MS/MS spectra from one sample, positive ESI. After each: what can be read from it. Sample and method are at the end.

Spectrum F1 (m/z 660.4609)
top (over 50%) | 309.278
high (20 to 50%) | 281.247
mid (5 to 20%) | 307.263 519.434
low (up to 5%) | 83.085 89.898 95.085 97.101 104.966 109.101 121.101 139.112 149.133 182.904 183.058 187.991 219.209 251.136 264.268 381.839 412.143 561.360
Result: Ion formula probably C35H67NO8P+. Retention 664 s.
Peaks:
- m/z 83.085 C6H11+
- m/z 97.101 C7H13+
- m/z 139.112 C9H15O+
- m/z 281.247 C18H33O2+
- m/z 309.278 C20H37O2+

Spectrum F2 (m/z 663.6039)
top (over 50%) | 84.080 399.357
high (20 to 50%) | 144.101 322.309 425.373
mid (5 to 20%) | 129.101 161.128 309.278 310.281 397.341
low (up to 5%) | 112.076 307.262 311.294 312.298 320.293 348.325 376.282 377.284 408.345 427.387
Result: Ion formula probably C41H79N2O4+. Retention 697 s.
Peaks:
- m/z 84.080 C5H10N+
- m/z 129.101 C6H13N2O+
- m/z 144.101 C7H14NO2+
- m/z 161.128 C7H17N2O2+
- m/z 309.278 C20H37O2+
- m/z 311.294 C20H39O2+
- m/z 322.309 C21H40NO+
- m/z 397.341 C23H45N2O3+
- m/z 399.357 C23H47N2O3+
- m/z 408.345 C25H46NO3+
- m/z 425.373 C25H49N2O3+

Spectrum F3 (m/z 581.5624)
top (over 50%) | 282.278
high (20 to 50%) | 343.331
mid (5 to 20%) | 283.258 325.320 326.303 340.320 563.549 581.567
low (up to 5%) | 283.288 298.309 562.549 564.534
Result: [M+H]+ of C36H72N2O3; a weak lead is CCCCCCCCCCCCCCCC(=O)NCCN(CCO)C(=O)CCCCCCCCCCCCCCC or something close to it. Likely class: Fatty Acyls. Retention 713 s.
Chance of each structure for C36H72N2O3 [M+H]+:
- CCCCCCCCCCCCCCCC(=O)NCCN(CCO)C(=O)CCCCCCCCCCCCCCC: 0.56
- other: 0.44
Peaks:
- m/z 282.278 C18H36NO+
- m/z 325.320 C20H41N2O+
- m/z 326.303 C20H40NO2+
- m/z 340.320 C21H42NO2+
- m/z 343.331 C20H43N2O2+
- m/z 563.549 C36H71N2O2+ (loss of H2O)
- m/z 564.534 C36H70NO3+ (loss of NH3)

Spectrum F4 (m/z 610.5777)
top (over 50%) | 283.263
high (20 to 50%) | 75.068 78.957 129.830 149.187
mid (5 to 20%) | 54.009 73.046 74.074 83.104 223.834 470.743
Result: Ion formula probably C38H76NO4+. Retention 704 s.

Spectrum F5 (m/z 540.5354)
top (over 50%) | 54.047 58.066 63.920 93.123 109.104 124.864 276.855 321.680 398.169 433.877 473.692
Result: Ion formula probably C34H70NO3+. Retention 694 s.

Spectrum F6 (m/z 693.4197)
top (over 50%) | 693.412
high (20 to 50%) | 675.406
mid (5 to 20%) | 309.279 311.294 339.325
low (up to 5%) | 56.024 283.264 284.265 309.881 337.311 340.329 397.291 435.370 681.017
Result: Ion formula probably C36H62NaO11+. Retention 664 s.
Peaks:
- m/z 309.279 C20H37O2+
- m/z 311.294 C20H39O2+
- m/z 339.325 C22H43O2+
- m/z 397.291 C21H42NaO5+
- m/z 675.406 C36H60NaO10+ (loss of H2O)
- m/z 693.412 C36H62NaO11+ (precursor)

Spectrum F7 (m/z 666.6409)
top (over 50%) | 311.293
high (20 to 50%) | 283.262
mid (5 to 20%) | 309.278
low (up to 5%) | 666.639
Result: Ion formula probably C42H84NO4+. Retention 712 s.
Chance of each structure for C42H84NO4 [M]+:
- dimethylbis[2-(octadecanoyloxy)ethyl]azanium, CCCCCCCCCCCCCCCCCC(=O)OCC[N+](C)(C)CCOC(=O)CCCCCCCCCCCCCCCCC: 0.30
- other: 0.70
Peaks:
- m/z 283.262 C18H35O2+
- m/z 309.278 C20H37O2+
- m/z 311.293 C20H39O2+
- m/z 666.639 C42H84NO4+ (precursor)

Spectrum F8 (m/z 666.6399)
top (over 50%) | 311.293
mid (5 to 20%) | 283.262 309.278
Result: Ion formula probably C42H84NO4+. Retention 690 s.
Chance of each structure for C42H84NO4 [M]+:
- dimethylbis[2-(octadecanoyloxy)ethyl]azanium, CCCCCCCCCCCCCCCCCC(=O)OCC[N+](C)(C)CCOC(=O)CCCCCCCCCCCCCCCCC: 0.30
- other: 0.70
Peaks:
- m/z 283.262 C18H35O2+
- m/z 309.278 C20H37O2+
- m/z 311.293 C20H39O2+

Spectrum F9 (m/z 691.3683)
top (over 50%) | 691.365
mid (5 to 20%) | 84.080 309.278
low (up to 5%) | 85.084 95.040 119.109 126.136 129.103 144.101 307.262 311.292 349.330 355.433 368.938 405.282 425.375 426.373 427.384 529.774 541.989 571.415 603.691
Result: Small ions: 144.101 C7H14NO2+, 84.080 C5H10N+. Retention 705 s.

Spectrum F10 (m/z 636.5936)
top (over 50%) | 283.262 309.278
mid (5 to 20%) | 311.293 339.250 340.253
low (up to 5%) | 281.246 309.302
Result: Likely formula C40H78NO4 ([M]+, ion C40H78NO4+). Likely class: Fatty Acyls. Retention 707 s.
Chance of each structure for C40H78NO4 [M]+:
- CCCCCCCCC=CCCCCCCCC(=O)OCC[N+](C)(C)CCOC(=O)CCCCCCCCCCCCCCC (in silico): 0.21
- other: 0.79
Peaks:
- m/z 281.246 C18H33O2+
- m/z 283.262 C18H35O2+
- m/z 309.278 C20H37O2+
- m/z 311.293 C20H39O2+

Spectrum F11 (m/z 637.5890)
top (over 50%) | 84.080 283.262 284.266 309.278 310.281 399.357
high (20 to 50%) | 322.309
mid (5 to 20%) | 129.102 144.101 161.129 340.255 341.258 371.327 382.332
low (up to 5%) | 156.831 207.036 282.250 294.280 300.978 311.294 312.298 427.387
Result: Ion formula probably C39H77N2O4+. Retention 692 s.
Chance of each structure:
- CCCCCCCCCCCCCCCC(=O)N(CCO)CC(O)CN(CCO)C(=O)CCCCCCCCCCCCCCC as [M+H-H2O]+: 0.09
- methyl (2S)-2,6-bis(hexadecanoylamino)hexanoate, CCCCCCCCCCCCCCCC(=O)NCCCCC(NC(=O)CCCCCCCCCCCCCCC)C(=O)OC as [M+H]+: 0.03
- other: 0.88
Peaks:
- m/z 84.080 C5H10N+
- m/z 129.102 C6H13N2O+
- m/z 144.101 C7H14NO2+
- m/z 283.262 C18H35O2+
- m/z 309.278 C20H37O2+
- m/z 311.294 C20H39O2+
- m/z 322.309 C21H40NO+
- m/z 399.357 C23H47N2O3+

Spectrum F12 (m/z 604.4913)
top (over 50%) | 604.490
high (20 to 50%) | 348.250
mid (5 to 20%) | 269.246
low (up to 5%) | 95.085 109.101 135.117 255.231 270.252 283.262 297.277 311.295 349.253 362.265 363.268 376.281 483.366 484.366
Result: Likely formula C35H67NO5 ([M+Na]+, ion C35H67NNaO5+). Likely class: Carboxylic acids and derivatives. A better scan would help confirm this. Retention 702 s.
Chance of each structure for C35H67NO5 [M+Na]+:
- 2-(9-pentadecanoyloxyoctadecanoylamino)acetic acid, CCCCCCCCCCCCCCC(=O)OC(CCCCCCCCC)CCCCCCCC(=O)NCC(=O)O: 0.15
- CCCCCCCCCCCCCCCC(CC(=O)NCC(=O)O)OC(=O)CCCCCCCCCCCC(C)C (in silico): 0.03
- other: 0.82
Peaks:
- m/z 269.246 C17H33O2+
- m/z 283.262 C18H35O2+
- m/z 297.277 C19H37O2+
- m/z 348.250 C19H35NNaO3+
- m/z 362.265 C20H37NNaO3+
- m/z 604.490 C35H67NNaO5+ (precursor)

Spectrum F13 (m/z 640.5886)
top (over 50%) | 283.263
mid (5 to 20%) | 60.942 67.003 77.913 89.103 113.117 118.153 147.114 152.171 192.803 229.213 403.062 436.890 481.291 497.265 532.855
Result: Ion formula probably C39H78NO5+. Retention 679 s.
Peaks:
- m/z 283.263 C18H35O2+

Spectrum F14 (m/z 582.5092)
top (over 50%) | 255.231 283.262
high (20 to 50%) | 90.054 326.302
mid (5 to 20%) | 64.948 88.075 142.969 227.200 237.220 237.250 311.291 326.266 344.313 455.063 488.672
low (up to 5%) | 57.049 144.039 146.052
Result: Ion formula probably C35H68NO5+. Retention 702 s.
Peaks:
- m/z 227.200 C14H27O2+
- m/z 237.220 C16H29O+
- m/z 255.231 C16H31O2+
- m/z 283.262 C18H35O2+

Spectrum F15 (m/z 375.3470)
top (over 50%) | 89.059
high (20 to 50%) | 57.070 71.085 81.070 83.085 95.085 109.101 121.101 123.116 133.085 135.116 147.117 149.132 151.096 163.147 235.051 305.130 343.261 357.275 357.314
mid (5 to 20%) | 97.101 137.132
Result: Likely formula C22H46O4 ([M+H]+, ion C22H47O4+). Retention 672 s.
Chance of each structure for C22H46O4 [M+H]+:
- 2-[2-(2-hexadecoxyethoxy)ethoxy]ethanol, CCCCCCCCCCCCCCCCOCCOCCOCCO: 0.46
- other: 0.54
Peaks:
- m/z 57.070 C4H9+
- m/z 71.085 C5H11+
- m/z 81.070 C6H9+
- m/z 83.085 C6H11+
- m/z 95.085 C7H11+
- m/z 97.101 C7H13+
- m/z 109.101 C8H13+
- m/z 121.101 C9H13+
- m/z 123.116 C9H15+
- m/z 135.116 C10H15+
- m/z 137.132 C10H17+
- m/z 147.117 C11H15+
- m/z 149.132 C11H17+
- m/z 151.096 C6H15O4+
- m/z 163.147 C12H19+

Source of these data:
Source given for the study: environmental samples
Instrument: LTQ Orbitrap Elite
Material: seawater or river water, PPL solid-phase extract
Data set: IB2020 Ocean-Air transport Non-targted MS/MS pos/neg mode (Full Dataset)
